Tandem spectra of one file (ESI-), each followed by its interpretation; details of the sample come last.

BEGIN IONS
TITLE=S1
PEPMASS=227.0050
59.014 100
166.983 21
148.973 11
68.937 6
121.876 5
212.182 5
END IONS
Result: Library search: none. Ranked ion formulas (unconfirmed): C6H11O5S2- (score 0.56, explains 72%). The first would be C6H12O5S2 as [M-H]-. Assuming C6H11O5S2-: peaks explained: 166.983 C4H7O3S2-, 148.973 C4H5O2S2-, 59.014 C2H3O2-. Mass differences fit C2H4O2 to 166.983. It comes off at 1102 s. Collision energy 35.

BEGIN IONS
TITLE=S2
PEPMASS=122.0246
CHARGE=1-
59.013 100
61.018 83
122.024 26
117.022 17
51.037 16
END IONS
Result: Composition C6H4NO2-; not identified further. A better scan would help confirm this. It comes off at 1102 s. Collision energy 35.

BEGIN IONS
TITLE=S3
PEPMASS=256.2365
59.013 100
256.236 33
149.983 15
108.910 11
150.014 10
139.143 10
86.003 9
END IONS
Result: Composition C16H31O2-; not identified further. The selected precursor is its M+1 isotope peak. It comes off at 1103 s. Collision energy 35.

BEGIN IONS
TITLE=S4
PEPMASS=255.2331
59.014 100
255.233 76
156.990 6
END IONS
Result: C16H31O2-; most likely C16H32O2 as [M-H]-. No structure assigned. It comes off at 1103 s. Collision energy 35.
Possible structures for C16H32O2 [M-H]- (probability): Tetradecyl acetate, CCCCCCCCCCCCCCOC(C)=O (0.25); tetradecan-2-yl acetate, CCCCCCCCCCCCC(C)OC(C)=O (0.04); tetradecan-6-yl acetate, CCCCCCCCC(CCCCC)OC(C)=O (0.03); something else (0.68)
Fragment ions: 59.014 C2H3O2-; 255.233 precursor

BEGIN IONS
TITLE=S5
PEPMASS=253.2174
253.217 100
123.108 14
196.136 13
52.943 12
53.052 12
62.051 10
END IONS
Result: Tentative composition C16H29O2-. It comes off at 1104 s. Collision energy 35.

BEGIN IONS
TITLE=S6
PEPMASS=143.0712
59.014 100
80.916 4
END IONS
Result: C7H11O3-; most likely C7H12O3 as [M-H]-. No structure assigned. The spectrum may be mixed. It comes off at 1104 s. Collision energy 35.
Fragment ions: 59.014 C2H3O2- (loss of C5H8O)

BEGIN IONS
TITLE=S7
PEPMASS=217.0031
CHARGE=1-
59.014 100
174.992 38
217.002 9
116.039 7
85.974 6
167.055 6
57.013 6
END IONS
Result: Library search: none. Ranked ion formulas (unconfirmed): C4H11O6P2- (score 0.13, explains 62%); C5H5N4O4S- (score 0.09, explains 62%). Mass differences fit C2H2O to 174.992. It comes off at 1105 s. Collision energy 35.

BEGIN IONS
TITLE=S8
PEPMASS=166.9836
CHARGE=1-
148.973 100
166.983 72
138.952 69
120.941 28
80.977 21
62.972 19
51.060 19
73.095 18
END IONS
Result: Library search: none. Formula: undetermined. Mass differences fit H2O to 148.973, C2H4 to 138.952, C2H6O to 120.941. It comes off at 1105 s. Collision energy 35.

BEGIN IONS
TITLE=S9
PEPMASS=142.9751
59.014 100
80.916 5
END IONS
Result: Tentative composition C2H4ClO5-. This ion alone may not settle the call. The spectrum may be mixed. It comes off at 1105 s. Collision energy 35.

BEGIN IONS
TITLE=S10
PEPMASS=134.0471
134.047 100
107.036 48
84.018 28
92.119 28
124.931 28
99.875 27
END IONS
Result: Tentative composition C5H4N5-. It comes off at 1106 s. Collision energy 35.

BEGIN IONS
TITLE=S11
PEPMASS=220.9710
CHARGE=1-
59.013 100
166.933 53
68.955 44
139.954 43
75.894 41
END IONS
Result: Reads as inorganic or metal-containing ion. It comes off at 1106 s. Collision energy 35.

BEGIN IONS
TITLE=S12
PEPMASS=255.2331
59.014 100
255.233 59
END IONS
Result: C16H31O2-; most likely C16H32O2 as [M-H]-. No structure assigned. A better scan would help confirm this. It comes off at 1107 s. Collision energy 35.
Possible structures for C16H32O2 [M-H]- (probability): Tetradecyl acetate, CCCCCCCCCCCCCCOC(C)=O (0.11); something else (0.89)
Fragment ions: 59.014 C2H3O2-; 255.233 precursor

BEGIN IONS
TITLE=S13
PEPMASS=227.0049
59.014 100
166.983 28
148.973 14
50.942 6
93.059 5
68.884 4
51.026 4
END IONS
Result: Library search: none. Ranked ion formulas (unconfirmed): C6H11O5S2- (score 0.28, explains 68%). Mass differences fit C2H4O2 to 166.983. It comes off at 1107 s. Collision energy 35.

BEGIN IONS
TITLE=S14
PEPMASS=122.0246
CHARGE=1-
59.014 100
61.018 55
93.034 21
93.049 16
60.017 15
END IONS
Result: Composition C6H4NO2-; not identified further. A better scan would help confirm this. It comes off at 1108 s. Collision energy 35.

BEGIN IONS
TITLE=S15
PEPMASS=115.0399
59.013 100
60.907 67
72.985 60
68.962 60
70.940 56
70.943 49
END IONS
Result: Composition C5H7O3-; not identified further. A better scan would help confirm this. Much of the strong signal is not assigned to this ion. The spectrum may be mixed. It comes off at 1108 s. Collision energy 35.

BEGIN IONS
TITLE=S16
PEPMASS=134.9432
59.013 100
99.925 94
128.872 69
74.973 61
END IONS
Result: Reads as inorganic or metal-containing ion. It comes off at 1108 s. Collision energy 35.

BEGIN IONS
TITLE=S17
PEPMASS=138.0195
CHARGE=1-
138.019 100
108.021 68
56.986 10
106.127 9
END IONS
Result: C6H4NO3-; most likely C6H5NO3 as [M-H]-. No structure assigned. It comes off at 1108 s. Collision energy 35.

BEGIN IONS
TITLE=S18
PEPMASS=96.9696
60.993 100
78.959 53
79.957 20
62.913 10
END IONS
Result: CH2ClO3-; most likely CH3ClO3 as [M-H]-. No structure assigned. A better scan would help confirm this. It comes off at 1109 s. Collision energy 35.
Possible structures (probability): chloromethanetriol, OC(O)(O)Cl as [M-H]- (0.28); Carbonic acid, O=C(O)O as [M+Cl]- (0.09); something else (0.63)
Fragment ions: 60.993 CHO3- (loss of HCl); 78.959 CClO2- (loss of H2O)

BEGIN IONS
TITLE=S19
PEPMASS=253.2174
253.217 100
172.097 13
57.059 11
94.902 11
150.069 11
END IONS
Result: Tentative composition C16H29O2-. It comes off at 1109 s. Collision energy 35.

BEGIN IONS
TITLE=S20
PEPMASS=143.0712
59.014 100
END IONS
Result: C7H11O3-; most likely C7H12O3 as [M-H]-. No structure assigned. The spectrum may be mixed. It comes off at 1109 s. Collision energy 35.
Fragment ions: 59.014 C2H3O2- (loss of C5H8O)

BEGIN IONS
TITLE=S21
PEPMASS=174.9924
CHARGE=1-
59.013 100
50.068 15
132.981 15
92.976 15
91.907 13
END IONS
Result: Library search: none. Formula: undetermined. Mass differences fit C2H2O to 132.981. It comes off at 1110 s. Collision energy 35.

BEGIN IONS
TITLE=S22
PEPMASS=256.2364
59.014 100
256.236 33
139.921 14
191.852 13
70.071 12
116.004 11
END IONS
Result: Composition C16H31O2-; not identified further. The selected precursor is its M+1 isotope peak. It comes off at 1110 s. Collision energy 35.

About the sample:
Organism: Vibrio cholerae
Acquired on: Thermo Fusion Orbitrap
Study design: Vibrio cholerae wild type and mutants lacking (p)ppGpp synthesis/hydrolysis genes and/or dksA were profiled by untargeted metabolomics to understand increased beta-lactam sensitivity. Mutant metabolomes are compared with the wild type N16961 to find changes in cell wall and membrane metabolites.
This injection: method: hilic neg; material: bacterial cells; strain: N16961 background; sample source: Bacterial origin; factor: mutanat
Title: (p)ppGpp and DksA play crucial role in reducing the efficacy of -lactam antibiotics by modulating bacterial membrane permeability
